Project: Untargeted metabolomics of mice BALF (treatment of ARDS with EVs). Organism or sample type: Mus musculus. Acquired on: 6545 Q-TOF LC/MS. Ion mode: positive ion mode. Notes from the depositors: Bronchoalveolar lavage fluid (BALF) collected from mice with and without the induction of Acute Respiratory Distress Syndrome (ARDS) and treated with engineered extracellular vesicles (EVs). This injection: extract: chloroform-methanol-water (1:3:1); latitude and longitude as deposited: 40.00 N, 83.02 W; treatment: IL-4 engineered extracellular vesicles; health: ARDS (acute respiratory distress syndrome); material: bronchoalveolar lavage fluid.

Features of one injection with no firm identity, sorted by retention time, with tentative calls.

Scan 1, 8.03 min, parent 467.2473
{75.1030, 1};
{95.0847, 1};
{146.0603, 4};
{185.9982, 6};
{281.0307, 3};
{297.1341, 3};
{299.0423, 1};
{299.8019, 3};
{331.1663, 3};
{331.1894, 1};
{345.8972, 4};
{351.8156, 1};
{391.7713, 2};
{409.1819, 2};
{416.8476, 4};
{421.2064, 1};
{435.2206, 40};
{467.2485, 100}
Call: Tentative composition C19H40NaO11+. Another ion of the same compound would help confirm this.
Peak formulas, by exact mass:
  435.2206 C18H36NaO10+ (CH4O lost)
  467.2485 C19H40NaO11+ precursor

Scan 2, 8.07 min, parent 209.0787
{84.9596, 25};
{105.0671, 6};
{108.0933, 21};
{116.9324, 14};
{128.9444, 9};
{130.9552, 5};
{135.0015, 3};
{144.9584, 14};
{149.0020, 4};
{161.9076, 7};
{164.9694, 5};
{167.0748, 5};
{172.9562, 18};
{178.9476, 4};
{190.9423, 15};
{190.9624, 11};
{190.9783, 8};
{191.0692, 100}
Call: Formula candidates: C9H14NaO4+ (26% of fragment height). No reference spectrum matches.

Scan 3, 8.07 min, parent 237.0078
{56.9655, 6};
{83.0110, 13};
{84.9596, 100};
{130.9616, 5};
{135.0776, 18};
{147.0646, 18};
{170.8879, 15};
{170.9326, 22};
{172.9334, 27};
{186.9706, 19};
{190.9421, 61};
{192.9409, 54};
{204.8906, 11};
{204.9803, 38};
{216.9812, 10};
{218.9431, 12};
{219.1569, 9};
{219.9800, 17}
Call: Losses from the precursor: NH3 to 219.9800, CH4O to 204.9803. Formula: undetermined. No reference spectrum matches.
